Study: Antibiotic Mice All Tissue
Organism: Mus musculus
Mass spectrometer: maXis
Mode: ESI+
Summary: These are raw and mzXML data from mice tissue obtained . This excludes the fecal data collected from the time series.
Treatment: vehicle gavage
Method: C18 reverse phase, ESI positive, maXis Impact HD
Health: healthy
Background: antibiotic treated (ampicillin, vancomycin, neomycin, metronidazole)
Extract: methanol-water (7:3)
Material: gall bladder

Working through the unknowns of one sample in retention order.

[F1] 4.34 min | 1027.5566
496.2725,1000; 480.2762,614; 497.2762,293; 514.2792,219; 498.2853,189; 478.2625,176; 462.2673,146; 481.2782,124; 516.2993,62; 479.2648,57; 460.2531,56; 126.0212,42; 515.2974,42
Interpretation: Best ion formula, uncertain: C52H87N2O14S2+. Another ion of the same compound would help confirm this. (p = 0.72).
Peaks: m/z 126.0212 C2H8NO3S+

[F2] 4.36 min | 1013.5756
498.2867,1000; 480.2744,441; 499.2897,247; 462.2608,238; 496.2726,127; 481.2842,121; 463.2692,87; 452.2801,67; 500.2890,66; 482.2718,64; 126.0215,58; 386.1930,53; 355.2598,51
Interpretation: Best ion formula, uncertain: C52H89N2O13S2+. Another ion of the same compound would help confirm this. (p = 0.66).
Peaks: m/z 126.0215 C2H8NO3S+ | m/z 355.2598 C24H35O2+ | m/z 462.2608 C29H36NO4+

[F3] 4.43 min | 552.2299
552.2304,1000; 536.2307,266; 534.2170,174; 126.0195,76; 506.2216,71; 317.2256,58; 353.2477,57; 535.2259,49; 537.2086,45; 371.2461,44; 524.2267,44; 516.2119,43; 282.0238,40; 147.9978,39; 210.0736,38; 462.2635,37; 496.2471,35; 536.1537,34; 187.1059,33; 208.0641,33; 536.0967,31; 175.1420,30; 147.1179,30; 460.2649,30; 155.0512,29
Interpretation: Neutral losses: H2O to 534.2170, CH2O2 to 506.2216. Formula: undetermined. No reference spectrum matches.

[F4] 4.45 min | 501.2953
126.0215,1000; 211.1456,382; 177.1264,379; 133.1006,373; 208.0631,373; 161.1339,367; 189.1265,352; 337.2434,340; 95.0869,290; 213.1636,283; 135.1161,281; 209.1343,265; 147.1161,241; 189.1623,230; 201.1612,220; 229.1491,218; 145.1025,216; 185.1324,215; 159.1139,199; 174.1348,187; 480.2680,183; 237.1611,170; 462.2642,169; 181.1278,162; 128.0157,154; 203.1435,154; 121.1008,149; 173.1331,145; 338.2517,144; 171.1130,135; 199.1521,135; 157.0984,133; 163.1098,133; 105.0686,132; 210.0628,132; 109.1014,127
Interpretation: Small ions: 147.1161 C11H15+, 135.1161 C10H15+, 133.1006 C10H13+, 121.1008 C9H13+, 109.1014 C8H13+, 105.0686 C8H9+. Formula: undetermined. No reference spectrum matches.

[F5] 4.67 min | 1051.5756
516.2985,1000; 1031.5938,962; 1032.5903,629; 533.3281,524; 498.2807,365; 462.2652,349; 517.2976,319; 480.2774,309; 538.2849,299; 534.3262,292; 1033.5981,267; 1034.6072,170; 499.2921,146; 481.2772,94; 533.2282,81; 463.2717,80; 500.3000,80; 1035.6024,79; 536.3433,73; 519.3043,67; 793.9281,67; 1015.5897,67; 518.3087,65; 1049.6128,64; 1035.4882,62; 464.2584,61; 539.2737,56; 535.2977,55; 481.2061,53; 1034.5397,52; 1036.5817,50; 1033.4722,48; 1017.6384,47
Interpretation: Best ion formula, uncertain: C54H89N2O14P2+. This spectrum alone may not be enough to confirm it. Some main peaks are unassigned, so the spectrum may be mixed.

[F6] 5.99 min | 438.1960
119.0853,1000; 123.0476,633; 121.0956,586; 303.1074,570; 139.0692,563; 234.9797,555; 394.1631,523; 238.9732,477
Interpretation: Best ion formula, uncertain: C24H30NaO6+. What was isolated is the M+1 isotope of that ion.

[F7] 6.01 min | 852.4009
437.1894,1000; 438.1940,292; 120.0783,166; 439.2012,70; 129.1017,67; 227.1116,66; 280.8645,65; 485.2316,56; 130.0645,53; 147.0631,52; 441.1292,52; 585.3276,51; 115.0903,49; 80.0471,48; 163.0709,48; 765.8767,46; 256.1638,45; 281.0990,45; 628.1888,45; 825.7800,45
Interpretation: Best ion formula, uncertain: C48H60NaO12+. What was isolated is the M+1 isotope of that ion. (p = 0.66)

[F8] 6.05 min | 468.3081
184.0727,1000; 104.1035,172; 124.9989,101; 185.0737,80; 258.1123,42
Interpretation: Best ion formula, uncertain: C22H47NO7P+. A better scan would help confirm this. (p = 0.90).
Peaks: m/z 124.9989 C2H6O4P+ | m/z 184.0727 C5H15NO4P+

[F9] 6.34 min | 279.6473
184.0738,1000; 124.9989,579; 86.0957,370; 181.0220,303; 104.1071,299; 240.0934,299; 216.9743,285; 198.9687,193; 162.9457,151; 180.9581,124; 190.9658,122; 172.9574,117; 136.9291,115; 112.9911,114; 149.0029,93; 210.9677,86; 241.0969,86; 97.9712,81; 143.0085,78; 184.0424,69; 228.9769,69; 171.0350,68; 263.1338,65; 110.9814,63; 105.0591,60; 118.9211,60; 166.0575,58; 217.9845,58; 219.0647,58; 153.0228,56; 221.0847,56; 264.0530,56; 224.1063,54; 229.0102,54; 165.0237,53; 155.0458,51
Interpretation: Formula: undetermined. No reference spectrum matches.

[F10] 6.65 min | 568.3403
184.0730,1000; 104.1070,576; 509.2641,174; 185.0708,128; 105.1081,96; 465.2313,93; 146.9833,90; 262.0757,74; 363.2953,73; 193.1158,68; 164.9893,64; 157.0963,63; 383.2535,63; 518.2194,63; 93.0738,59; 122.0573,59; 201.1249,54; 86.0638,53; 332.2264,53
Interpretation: Likely the lipid LPC 22:6 (C30H50NO7P, [M+H]+). A better scan would help confirm this. (p = 0.76).
Peaks: m/z 104.1070 C5H14NO+ | m/z 146.9833 C4H4O4P+ | m/z 184.0730 C5H15NO4P+ | m/z 383.2535 C18H40O6P+ (C12H11NO lost) | m/z 509.2641 C27H42O7P+ (C3H9N lost)

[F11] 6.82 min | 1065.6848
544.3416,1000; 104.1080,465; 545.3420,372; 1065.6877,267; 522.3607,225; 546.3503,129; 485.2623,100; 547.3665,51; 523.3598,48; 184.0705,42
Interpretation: Composition C52H104N2NaO14P2+; not identified further. Some main peaks are unassigned, so the spectrum may be mixed.

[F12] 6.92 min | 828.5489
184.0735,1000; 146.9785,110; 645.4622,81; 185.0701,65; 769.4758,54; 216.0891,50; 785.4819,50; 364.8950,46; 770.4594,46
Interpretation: Best ion formula, uncertain: C46H80NNaO8P+. Class: Glycerophospholipids. (p = 0.85).
Peaks: m/z 769.4758 C43H71NaO8P+ (C3H9N lost)

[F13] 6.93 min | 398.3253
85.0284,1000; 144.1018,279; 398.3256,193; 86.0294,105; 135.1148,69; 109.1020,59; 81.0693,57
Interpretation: Composition C23H44NO4+; not identified further. A better scan would help confirm this. (p = 0.97).
Peaks: m/z 81.0693 C6H9+ | m/z 85.0284 C4H5O2+ | m/z 144.1018 C7H14NO2+ | m/z 398.3256 precursor

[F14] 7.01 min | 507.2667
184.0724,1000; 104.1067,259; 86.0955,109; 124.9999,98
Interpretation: Small ions: 104.1067 C5H14NO+, 86.0955 C5H12N+. Often a marker: 104.1067 (choline); isomers are possible. Candidate ion formulas, none certain: C24H40N2NaO8+ 0.17. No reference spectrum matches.

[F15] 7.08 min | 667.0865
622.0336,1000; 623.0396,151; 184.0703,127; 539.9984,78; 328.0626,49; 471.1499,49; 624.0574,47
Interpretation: Formula: undetermined. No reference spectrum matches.

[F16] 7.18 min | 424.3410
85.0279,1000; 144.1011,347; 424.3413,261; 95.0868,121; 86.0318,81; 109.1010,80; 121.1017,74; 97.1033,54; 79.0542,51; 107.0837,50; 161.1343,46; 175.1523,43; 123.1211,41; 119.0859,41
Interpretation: Composition C25H46NO4+; not identified further. A better scan would help confirm this. (p = 0.97).
Peaks: m/z 79.0542 C6H7+ | m/z 85.0279 C4H5O2+ | m/z 109.1010 C8H13+ | m/z 119.0859 C9H11+ | m/z 144.1011 C7H14NO2+ | m/z 424.3413 precursor
